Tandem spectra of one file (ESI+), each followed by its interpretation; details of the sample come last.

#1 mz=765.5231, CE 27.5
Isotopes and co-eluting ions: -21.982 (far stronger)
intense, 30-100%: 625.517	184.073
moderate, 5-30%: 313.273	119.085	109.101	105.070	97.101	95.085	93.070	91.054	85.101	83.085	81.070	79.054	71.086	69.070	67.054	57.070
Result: Best ion formula, uncertain: C43H75NO8P+. The selected precursor is its M+1 isotope peak. Confidence 0.83. RT = 18.2 min

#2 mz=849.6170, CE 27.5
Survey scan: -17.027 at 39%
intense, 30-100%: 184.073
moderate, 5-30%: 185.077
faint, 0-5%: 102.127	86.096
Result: Best ion formula, uncertain: C49H87NO8P+. RT = 18.2 min

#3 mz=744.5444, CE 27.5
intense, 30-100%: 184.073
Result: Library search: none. Ranked ion formulas (unconfirmed): C41H80NO6P2+ (score 0.64, explains 100%). The spectrum may be mixed. RT = 18.2 min

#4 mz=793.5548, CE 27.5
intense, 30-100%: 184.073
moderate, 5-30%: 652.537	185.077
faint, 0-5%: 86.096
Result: Ion formula C45H79NO8P+; adduct and structure open. The selected precursor is its M+1 isotope peak. Confidence 0.97. The spectrum may be mixed. RT = 18.2 min

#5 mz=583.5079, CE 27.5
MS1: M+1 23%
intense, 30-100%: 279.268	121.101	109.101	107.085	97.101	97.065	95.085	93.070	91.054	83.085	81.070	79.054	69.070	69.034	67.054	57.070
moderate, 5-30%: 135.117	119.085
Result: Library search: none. Ranked ion formulas (unconfirmed): C39H67O3+ (score 0.89, explains 100%). The first would be C39H66O3 as [M+H]+. Assuming C39H67O3+: peaks explained: 279.268 C19H35O+, 135.117 C10H15+, 121.101 C9H13+, 119.085 C9H11+, 109.101 C8H13+, 107.085 C8H11+, 97.101 C7H13+, 97.065 C6H9O+, 95.085 C7H11+, 93.070 C7H9+, 91.054 C7H7+, 83.085 C6H11+, 81.070 C6H9+, 79.054 C6H7+, 69.070 C5H9+, 69.034 C4H5O+, 67.054 C5H7+, 57.070 C4H9+. RT = 18.3 min

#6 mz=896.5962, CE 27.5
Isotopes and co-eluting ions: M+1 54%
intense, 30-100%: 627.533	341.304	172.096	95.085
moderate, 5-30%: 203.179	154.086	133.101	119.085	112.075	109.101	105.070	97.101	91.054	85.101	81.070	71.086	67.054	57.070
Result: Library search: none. Formula: undetermined. By mass alone: 172.096 C8H14NO3+, 154.086 C8H12NO2+, 133.101 C10H13+, 119.085 C9H11+, 112.075 C6H10NO+, 109.101 C8H13+, 105.070 C8H9+, 97.101 C7H13+, 95.085 C7H11+, 91.054 C7H7+, 85.101 C6H13+, 81.070 C6H9+, 71.086 C5H11+, 67.054 C5H7+, 57.070 C4H9+. Possible markers: 91.054 (benzyl or tropylium). RT = 18.3 min

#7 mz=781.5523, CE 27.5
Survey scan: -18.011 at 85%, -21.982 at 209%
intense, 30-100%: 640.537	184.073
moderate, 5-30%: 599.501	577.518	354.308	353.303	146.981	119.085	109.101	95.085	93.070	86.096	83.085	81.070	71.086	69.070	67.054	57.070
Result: Ion formula C44H79NO8P+; adduct and structure open. Class: Glycerophospholipids. The selected precursor is its M+1 isotope peak. Confidence 0.95. RT = 18.3 min

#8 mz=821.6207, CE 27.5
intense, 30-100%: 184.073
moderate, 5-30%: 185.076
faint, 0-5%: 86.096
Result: Probably PC O-40:6, C48H86NO7P, as [M+H]+. The selected precursor is its M+1 isotope peak. Confidence 0.78. RT = 18.3 min

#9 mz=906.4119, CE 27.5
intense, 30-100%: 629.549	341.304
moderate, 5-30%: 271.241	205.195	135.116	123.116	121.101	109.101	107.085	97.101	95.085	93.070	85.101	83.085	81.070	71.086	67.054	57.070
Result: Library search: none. Formula: undetermined. By mass alone: 135.116 C10H15+, 123.116 C9H15+, 121.101 C9H13+, 109.101 C8H13+, 107.085 C8H11+, 97.101 C7H13+, 95.085 C7H11+, 93.070 C7H9+, 85.101 C6H13+, 83.085 C6H11+, 81.070 C6H9+, 71.086 C5H11+, 67.054 C5H7+, 57.070 C4H9+. RT = 18.4 min

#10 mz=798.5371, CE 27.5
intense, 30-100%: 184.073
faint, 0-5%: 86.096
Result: Probably PC 34:1, C42H82NO8P, as [M+K]+. Another ion of the same compound would help confirm this. Confidence 0.81. The spectrum may be mixed. RT = 18.4 min.
Peaks: 86.096 C5H12N+

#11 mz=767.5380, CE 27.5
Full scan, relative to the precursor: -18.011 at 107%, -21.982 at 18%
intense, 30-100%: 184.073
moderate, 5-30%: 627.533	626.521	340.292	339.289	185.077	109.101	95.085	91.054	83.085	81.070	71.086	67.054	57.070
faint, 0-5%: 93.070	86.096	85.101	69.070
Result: Ion formula C43H77NO8P+; adduct and structure open. The selected precursor is its M+1 isotope peak. Confidence 0.96. RT = 18.4 min

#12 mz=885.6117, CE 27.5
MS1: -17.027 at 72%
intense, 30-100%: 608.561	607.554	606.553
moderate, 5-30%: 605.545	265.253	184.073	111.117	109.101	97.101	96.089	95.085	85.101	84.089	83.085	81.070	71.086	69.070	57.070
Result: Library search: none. Formula: undetermined. By mass alone: 111.117 C8H15+, 109.101 C8H13+, 97.101 C7H13+, 95.085 C7H11+, 85.101 C6H13+, 83.085 C6H11+, 81.070 C6H9+, 71.086 C5H11+, 69.070 C5H9+, 57.070 C4H9+. RT = 18.4 min

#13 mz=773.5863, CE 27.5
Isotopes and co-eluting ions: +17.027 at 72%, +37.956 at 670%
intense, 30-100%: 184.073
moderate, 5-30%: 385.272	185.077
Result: Best ion formula, uncertain: C43H83NO8P+. RT = 18.4 min

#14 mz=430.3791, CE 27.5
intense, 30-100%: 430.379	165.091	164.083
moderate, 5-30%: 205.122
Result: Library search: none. Ranked ion formulas (unconfirmed): C25H53NO2P+ (score 0.09, explains 94%). RT = 18.4 min

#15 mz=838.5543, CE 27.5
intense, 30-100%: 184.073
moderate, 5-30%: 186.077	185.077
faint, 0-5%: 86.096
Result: Best ion formula, uncertain: C44H82NNaO10P+. Class: Glycerophospholipids. Another ion of the same compound would help confirm this. Confidence 0.88. The spectrum may be mixed. RT = 18.5 min.
Peaks: 86.096 C5H12N+

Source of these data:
MS platform: Thermo Q Exactive Orbitrap
Method: positive mode
Run type: pooled QC
Run details: sample source: Heart; material: Heart; genotype: CHCHD10 S55L Het
Data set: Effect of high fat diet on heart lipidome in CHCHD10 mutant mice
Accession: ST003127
